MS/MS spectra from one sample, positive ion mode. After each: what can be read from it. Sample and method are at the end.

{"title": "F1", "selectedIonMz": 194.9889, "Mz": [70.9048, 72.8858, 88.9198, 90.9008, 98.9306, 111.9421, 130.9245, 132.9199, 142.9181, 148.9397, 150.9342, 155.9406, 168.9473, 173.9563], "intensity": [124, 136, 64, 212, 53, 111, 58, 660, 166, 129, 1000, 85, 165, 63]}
Reads as inorganic or metal-containing ion. (p = 0.80). RT 9 s.

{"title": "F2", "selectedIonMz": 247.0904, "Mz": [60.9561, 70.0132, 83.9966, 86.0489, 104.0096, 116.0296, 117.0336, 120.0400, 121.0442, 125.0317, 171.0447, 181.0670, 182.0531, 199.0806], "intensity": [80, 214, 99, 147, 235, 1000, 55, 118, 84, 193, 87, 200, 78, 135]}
Formula candidates: C10H13F2N2O3+, score 0.13. RT 34 s.

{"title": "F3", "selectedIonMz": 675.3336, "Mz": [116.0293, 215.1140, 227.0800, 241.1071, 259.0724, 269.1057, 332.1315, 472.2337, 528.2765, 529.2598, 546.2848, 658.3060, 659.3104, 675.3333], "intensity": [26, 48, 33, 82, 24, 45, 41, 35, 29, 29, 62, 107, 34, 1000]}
Losses from the precursor: NH3 to 658.3060, C5H7NO3 to 546.2848. Formula candidates: C38H47N2O9+, score 0.08. RT 37 s.

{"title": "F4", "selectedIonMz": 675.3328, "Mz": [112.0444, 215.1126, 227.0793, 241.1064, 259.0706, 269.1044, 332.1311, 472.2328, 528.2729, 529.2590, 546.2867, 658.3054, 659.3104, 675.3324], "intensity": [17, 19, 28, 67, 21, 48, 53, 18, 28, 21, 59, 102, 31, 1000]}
Losses from the precursor: NH3 to 658.3054, C5H7NO3 to 546.2867. Formula candidates: C26H51N4O16+, score 0.28. RT 42 s.

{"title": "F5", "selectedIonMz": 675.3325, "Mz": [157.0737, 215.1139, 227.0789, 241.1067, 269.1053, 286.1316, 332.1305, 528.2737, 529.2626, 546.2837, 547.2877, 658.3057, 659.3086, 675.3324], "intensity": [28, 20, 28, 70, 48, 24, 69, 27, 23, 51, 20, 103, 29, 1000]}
Losses from the precursor: NH3 to 658.3057, C5H7NO3 to 546.2837. Formula candidates: C38H47N2O9+, score 0.09. RT 44 s.

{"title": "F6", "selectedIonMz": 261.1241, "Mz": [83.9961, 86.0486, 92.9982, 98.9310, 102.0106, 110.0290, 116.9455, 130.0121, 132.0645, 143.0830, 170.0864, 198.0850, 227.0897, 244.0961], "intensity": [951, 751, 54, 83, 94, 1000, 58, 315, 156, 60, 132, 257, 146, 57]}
Fragments with one fitting formula: 132.0645 C5H10NO3+. Formula candidates: C7H22N2O6P+, score 0.16. RT 49 s.

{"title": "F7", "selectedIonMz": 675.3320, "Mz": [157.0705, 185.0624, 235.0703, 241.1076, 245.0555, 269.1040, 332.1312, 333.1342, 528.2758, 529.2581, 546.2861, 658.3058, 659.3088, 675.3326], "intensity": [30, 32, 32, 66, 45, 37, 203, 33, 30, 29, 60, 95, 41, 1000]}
Losses from the precursor: NH3 to 658.3058, C5H7NO3 to 546.2861. RT 53 s.

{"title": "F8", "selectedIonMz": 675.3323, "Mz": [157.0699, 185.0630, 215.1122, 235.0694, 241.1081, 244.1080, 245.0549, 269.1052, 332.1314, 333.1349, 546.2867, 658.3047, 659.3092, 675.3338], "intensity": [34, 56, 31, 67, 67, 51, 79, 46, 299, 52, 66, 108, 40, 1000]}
Losses from the precursor: NH3 to 658.3047, C5H7NO3 to 546.2867. RT 55 s.

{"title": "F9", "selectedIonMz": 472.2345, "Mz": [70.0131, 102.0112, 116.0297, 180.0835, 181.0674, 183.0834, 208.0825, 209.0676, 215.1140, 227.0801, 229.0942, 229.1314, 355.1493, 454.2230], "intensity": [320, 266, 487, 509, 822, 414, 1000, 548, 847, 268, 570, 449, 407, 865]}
Losses from the precursor: H2O to 454.2230. RT 57 s.

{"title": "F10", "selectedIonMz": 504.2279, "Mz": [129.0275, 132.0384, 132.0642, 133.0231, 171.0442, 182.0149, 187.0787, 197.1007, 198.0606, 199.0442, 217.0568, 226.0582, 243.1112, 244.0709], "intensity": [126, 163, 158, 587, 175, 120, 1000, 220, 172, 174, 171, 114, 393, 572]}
Fragments with one fitting formula: 132.0642 C5H10NO3+. RT 75 s.

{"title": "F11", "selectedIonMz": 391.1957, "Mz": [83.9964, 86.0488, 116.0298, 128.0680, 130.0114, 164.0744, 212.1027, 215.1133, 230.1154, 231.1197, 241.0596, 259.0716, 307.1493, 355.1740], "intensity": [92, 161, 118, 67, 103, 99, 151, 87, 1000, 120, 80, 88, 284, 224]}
Losses from the precursor: 2 H2O to 355.1740. RT 80 s.

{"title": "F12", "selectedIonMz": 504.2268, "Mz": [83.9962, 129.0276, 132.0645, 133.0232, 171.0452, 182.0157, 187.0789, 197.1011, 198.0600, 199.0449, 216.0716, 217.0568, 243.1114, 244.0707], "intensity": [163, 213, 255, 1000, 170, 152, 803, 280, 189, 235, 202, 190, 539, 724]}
Fragments with one fitting formula: 132.0645 C5H10NO3+. RT 81 s.

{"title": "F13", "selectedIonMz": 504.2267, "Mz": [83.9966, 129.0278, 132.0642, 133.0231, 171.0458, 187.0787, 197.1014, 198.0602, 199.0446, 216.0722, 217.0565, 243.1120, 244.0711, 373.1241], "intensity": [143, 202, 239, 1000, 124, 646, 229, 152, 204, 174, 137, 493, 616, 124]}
Fragments with one fitting formula: 132.0642 C5H10NO3+. RT 82 s.

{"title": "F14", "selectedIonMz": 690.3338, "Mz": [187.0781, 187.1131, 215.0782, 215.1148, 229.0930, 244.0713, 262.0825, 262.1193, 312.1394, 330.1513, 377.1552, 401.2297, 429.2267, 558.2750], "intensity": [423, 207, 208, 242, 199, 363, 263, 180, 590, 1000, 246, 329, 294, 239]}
Formula candidates: C36H52NO10S+, score 0.14. RT 87 s.

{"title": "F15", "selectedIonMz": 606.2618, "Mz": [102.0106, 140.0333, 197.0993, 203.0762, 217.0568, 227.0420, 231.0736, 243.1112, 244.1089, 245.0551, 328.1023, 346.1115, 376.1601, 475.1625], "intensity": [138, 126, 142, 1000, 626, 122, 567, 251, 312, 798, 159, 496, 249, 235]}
No annotation. RT 92 s.

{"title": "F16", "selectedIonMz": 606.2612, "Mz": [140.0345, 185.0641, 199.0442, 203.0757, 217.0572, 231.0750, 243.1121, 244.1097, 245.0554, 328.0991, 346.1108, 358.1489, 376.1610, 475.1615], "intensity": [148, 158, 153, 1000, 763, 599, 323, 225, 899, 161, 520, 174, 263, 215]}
Fragments with one fitting formula: 140.0345 C6H6NO3+. RT 94 s.

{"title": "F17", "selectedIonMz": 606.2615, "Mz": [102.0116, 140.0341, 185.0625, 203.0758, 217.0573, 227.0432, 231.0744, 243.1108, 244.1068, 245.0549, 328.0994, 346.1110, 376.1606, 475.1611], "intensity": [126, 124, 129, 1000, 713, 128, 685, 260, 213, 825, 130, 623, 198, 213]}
Fragments with one fitting formula: 140.0341 C6H6NO3+. RT 96 s.

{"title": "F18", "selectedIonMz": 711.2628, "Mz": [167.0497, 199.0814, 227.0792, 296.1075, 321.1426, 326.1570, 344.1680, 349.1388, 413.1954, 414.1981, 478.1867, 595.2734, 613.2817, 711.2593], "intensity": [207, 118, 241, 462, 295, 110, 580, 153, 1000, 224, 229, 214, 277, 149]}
Losses from the precursor: H3PO4 to 613.2817. Formula candidates: C32H43N2O16+, score 0.08. RT 102 s.

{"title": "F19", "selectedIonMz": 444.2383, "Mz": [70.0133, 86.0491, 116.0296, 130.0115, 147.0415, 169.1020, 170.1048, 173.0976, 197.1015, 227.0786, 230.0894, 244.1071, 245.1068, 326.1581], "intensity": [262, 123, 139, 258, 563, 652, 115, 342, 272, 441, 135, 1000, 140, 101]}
Fragments with one fitting formula: 169.1020 C13H13+. RT 105 s.

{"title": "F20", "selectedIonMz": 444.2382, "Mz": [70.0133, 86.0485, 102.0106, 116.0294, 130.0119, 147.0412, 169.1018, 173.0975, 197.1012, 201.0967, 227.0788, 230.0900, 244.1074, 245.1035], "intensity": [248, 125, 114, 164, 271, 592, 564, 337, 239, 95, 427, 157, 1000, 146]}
Fragments with one fitting formula: 169.1018 C13H13+. RT 106 s.

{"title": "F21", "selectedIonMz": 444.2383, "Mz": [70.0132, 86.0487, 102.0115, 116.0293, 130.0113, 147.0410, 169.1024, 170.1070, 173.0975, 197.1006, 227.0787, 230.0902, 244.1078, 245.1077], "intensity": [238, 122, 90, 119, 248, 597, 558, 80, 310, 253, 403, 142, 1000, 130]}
Unassigned. RT 108 s.

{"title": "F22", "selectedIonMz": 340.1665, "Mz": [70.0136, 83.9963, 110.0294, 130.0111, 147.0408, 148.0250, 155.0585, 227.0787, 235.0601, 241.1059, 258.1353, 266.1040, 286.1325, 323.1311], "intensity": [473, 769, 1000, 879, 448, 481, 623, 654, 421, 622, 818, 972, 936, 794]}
Losses from the precursor: 3 H2O to 286.1325. RT 113 s.

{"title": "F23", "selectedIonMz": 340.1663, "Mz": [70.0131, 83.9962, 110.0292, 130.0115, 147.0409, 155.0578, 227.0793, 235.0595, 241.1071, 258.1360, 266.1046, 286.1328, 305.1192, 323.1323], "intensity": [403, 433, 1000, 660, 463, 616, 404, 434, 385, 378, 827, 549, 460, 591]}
Losses from the precursor: 3 H2O to 286.1328. RT 118 s.

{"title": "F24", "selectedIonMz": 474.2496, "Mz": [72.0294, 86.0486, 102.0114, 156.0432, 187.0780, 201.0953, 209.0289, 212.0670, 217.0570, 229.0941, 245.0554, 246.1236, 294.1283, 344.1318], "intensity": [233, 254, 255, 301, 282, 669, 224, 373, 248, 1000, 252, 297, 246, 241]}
Unassigned. RT 122 s.

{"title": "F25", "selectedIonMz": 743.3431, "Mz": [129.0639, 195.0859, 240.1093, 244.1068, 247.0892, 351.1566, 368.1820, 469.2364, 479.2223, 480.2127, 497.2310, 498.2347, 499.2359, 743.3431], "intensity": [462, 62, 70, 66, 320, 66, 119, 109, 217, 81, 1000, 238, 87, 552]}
No confident match or formula. RT 123 s.

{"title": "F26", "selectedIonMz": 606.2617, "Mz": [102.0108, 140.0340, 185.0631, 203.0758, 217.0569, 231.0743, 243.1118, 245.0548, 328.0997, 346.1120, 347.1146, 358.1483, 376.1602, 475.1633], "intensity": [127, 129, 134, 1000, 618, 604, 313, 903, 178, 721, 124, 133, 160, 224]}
Fragments with one fitting formula: 140.0340 C6H6NO3+. RT 129 s.

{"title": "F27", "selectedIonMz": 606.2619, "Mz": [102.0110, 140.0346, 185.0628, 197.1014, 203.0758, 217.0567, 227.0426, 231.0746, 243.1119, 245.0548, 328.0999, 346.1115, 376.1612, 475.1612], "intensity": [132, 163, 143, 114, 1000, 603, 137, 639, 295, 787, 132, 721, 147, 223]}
Fragments with one fitting formula: 140.0346 C6H6NO3+. RT 132 s.

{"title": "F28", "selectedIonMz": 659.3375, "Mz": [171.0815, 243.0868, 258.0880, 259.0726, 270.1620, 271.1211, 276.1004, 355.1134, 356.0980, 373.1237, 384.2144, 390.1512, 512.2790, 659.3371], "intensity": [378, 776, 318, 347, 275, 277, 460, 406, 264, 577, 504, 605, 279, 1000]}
Formula candidates: C31H51N2O13+, score 0.13; C30H51N4O10S+, score 0.09. RT 135 s.

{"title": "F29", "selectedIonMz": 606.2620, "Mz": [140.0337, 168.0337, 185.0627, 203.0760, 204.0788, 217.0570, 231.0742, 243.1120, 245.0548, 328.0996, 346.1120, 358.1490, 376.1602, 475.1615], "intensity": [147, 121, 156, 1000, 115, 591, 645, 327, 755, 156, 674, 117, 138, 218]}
Not annotated. RT 137 s.

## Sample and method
Sample origin: Xenorhabdus hominickii
Instrument: impact HD
Run details: setting: growth temperature 28 C; extract: water; medium: DSMZ medium 535; strain: DSM 17903
Project: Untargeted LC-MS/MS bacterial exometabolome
Tags: Natural products
